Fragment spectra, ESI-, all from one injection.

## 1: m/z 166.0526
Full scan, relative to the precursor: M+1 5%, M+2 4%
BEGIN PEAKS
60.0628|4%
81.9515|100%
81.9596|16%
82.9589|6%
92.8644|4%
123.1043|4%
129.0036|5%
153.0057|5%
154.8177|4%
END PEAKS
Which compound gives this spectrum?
Likely inorganic or metal-containing ion. Eluted at 5.4 min. CE 35.

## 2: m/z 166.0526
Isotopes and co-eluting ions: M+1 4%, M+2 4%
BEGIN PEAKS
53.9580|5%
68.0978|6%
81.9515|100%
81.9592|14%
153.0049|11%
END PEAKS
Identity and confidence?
Likely inorganic or metal-containing ion. Eluted at 6.1 min. CE 35.

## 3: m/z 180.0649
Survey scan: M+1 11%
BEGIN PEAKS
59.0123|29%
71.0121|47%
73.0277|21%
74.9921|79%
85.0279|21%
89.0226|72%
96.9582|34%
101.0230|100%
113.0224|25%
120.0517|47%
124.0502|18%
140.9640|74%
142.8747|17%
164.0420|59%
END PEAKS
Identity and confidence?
Tentative composition C9H10NO3-. A better scan would help confirm this. Much of the strong signal is not assigned to this ion. Eluted at 6.3 min. CE 35.

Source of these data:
Source: Homo sapiens
Acquired on: Thermo Q Exactive Orbitrap
Time: day 3
Material: primary NK cells from blood
Treatment: IL-2 and IL-15 stimulation
Title: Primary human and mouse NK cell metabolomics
